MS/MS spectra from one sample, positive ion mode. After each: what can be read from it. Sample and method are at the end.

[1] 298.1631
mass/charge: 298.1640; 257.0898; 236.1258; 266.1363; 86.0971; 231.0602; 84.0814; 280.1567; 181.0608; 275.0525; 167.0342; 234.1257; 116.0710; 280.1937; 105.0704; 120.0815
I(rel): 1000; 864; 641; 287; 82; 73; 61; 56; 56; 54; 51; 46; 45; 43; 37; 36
Best ion formula, uncertain: C13H25NNaO5+. Another ion of the same compound would help confirm this. Retention time: 4.0 min.
Annotated peaks: m/z 84.0814 C5H10N+ | m/z 86.0971 C5H12N+ | m/z 105.0704 C8H9+ | m/z 116.0710 C5H10NO2+ | m/z 120.0815 C8H10N+ | m/z 236.1258 C11H19NNaO3+ (C2H6O2 lost) | m/z 266.1363 C12H21NNaO4+ (CH4O lost) | m/z 298.1640 C13H25NNaO5+ precursor

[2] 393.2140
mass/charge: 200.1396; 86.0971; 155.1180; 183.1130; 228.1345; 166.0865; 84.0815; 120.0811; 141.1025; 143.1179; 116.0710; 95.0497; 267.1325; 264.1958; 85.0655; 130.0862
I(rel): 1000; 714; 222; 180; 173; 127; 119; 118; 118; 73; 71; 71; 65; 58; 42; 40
[M+H]+ of C19H28N4O5; a weak lead is Asn-Ile-Phe, CCC(C)C(NC(=O)C(N)CC(N)=O)C(=O)NC(Cc1ccccc1)C(=O)O or something close to it. Likely class: Polypeptides. Retention time: 4.1 min.
Annotated peaks: m/z 84.0815 C5H10N+ | m/z 85.0655 C5H9O+ | m/z 86.0971 C5H12N+ | m/z 95.0497 C6H7O+ | m/z 116.0710 C5H10NO2+ | m/z 120.0811 C8H10N+ | m/z 130.0862 C6H12NO2+ | m/z 141.1025 C7H13N2O+ | m/z 143.1179 C7H15N2O+ | m/z 155.1180 C8H15N2O+ | m/z 166.0865 C9H12NO2+ | m/z 183.1130 C9H15N2O2+ | m/z 200.1396 C9H18N3O2+ | m/z 228.1345 C10H18N3O3+ | m/z 264.1958 C16H26NO2+
Candidates for C19H28N4O5 [M+H]+, with the chance of each: Asn-Ile-Phe, CCC(C)C(NC(=O)C(N)CC(N)=O)C(=O)NC(Cc1ccccc1)C(=O)O: 9% | Asn-Leu-Phe, CC(C)CC(NC(=O)C(N)CC(N)=O)C(=O)NC(Cc1ccccc1)C(=O)O: 8% | other: 83%

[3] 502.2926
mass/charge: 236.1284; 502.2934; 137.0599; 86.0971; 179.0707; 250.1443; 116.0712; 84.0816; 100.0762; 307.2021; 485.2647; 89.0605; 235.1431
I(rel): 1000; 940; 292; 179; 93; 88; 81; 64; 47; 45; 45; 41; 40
C27H40N3O6+; most likely C27H39N3O6 as [M+H]+. No structure assigned. Likely class: Phenols. Retention time: 4.1 min.
Annotated peaks: m/z 84.0816 C5H10N+ | m/z 86.0971 C5H12N+ | m/z 100.0762 C5H10NO+ | m/z 116.0712 C5H10NO2+ | m/z 137.0599 C8H9O2+ | m/z 179.0707 C10H11O3+ | m/z 236.1284 C13H18NO3+ | m/z 250.1443 C14H20NO3+ | m/z 307.2021 C17H27N2O3+ | m/z 485.2647 C27H37N2O6+ (NH3 lost) | m/z 502.2934 C27H40N3O6+ precursor
Candidates for C27H39N3O6 [M+H]+, with the chance of each: COc1cc(CCC(=O)NCCCCNCCCNC(=O)CCc2ccc(O)c(OC)c2)ccc1O (in silico): 11% | COc1ccc(CCC(=O)NCCCCNCCCNC(=O)CCc2ccc(OC)c(O)c2)cc1O (in silico): 7% | other: 82%

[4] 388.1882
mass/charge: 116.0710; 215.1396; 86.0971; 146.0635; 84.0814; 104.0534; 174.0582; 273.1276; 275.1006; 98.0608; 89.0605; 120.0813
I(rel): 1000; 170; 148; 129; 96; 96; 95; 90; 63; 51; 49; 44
C17H30N3O5S+; most likely C17H29N3O5S as [M+H]+. No structure assigned. Another ion of the same compound would help confirm this. Retention time: 4.1 min.
Annotated peaks: m/z 84.0814 C5H10N+ | m/z 86.0971 C5H12N+ | m/z 98.0608 C5H8NO+ | m/z 104.0534 C4H10NS+ | m/z 116.0710 C5H10NO2+ | m/z 120.0813 C8H10N+ | m/z 146.0635 C6H12NOS+ | m/z 174.0582 C7H12NO2S+ | m/z 215.1396 C10H19N2O3+ | m/z 273.1276 C12H21N2O3S+

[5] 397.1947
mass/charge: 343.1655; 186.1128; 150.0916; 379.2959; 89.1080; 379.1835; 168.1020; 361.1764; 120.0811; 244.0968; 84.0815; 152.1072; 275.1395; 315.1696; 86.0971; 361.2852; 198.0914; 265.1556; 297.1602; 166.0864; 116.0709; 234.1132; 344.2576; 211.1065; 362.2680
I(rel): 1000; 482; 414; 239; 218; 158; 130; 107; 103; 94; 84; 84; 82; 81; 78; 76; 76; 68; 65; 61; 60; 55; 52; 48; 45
C19H29N2O7+; most likely C19H28N2O7 as [M+H]+. No structure assigned. Likely class: Carboxylic acids and derivatives. Retention time: 4.1 min.
Annotated peaks: m/z 84.0815 C5H10N+ | m/z 86.0971 C5H12N+ | m/z 89.1080 C4H13N2+ | m/z 116.0709 C5H10NO2+ | m/z 120.0811 C8H10N+ | m/z 150.0916 C9H12NO+ | m/z 152.1072 C9H14NO+ | m/z 166.0864 C9H12NO2+ | m/z 168.1020 C9H14NO2+ | m/z 186.1128 C9H16NO3+ | m/z 198.0914 C13H12NO+ | m/z 234.1132 C13H16NO3+ | m/z 265.1556 C14H21N2O3+ | m/z 275.1395 C15H19N2O3+ | m/z 297.1602 C18H21N2O2+ | m/z 315.1696 C18H23N2O3+ (CH6O4 lost) | m/z 343.1655 C19H23N2O4+ (3 H2O lost) | m/z 361.1764 C19H25N2O5+ (2 H2O lost)

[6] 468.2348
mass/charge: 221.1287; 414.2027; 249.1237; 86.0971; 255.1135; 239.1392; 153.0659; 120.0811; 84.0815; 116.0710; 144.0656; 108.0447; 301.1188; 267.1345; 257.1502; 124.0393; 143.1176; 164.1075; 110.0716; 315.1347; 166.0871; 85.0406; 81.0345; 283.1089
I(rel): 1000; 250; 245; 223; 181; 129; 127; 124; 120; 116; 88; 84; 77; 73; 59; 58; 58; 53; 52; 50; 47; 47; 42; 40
Neutral losses: 3 H2O to 414.2027. By mass alone: 164.1075 C10H14NO+, 144.0656 C6H10NO3+, 120.0811 C8H10N+, 116.0710 C5H10NO2+, 110.0716 C5H8N3+, 108.0447 C6H6NO+, 86.0971 C5H12N+, 84.0815 C5H10N+. Often a marker: 86.0971 (leucine or isoleucine immonium); isomers are possible. Candidate ion formulas, none certain: C22H34N3O8+ 0.34. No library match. Retention time: 4.1 min.

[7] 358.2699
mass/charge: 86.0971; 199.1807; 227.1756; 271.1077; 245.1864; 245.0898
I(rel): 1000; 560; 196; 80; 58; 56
C18H36N3O4+; most likely C18H35N3O4 as [M+H]+. No structure assigned. Retention time: 4.2 min.
Annotated peaks: m/z 86.0971 C5H12N+ | m/z 199.1807 C11H23N2O+ | m/z 227.1756 C12H23N2O2+ | m/z 245.1864 C12H25N2O3+
Candidates for C18H35N3O4 [M+H]+, with the chance of each: Leu-leu-leu, CC(C)CC(N)C(=O)NC(CC(C)C)C(=O)NC(CC(C)C)C(=O)O: 15% | Ile-Ile-Ile, CCC(C)C(N)C(=O)NC(C(=O)NC(C(=O)O)C(C)CC)C(C)CC: 4% | other: 81%

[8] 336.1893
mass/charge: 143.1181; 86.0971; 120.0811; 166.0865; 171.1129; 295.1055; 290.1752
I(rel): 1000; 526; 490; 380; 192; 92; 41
Best ion formula, uncertain: C15H27N3NaO4+. Another ion of the same compound would help confirm this. Retention time: 4.2 min.
Annotated peaks: m/z 86.0971 C5H12N+ | m/z 120.0811 C8H10N+ | m/z 143.1181 C7H15N2O+ | m/z 166.0865 C9H12NO2+ | m/z 171.1129 C8H15N2O2+

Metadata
Organism or sample type: Mus musculus
MS platform: Q Exactive
Preparation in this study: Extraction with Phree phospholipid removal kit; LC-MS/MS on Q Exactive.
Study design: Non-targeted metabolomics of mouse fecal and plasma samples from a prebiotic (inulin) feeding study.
Sample: material: feces; treatment: inulin prebiotic; extract: Phree phospholipid removal kit
Dataset: Plasma and Fecal Samples
Keywords: metabolomics, plasma
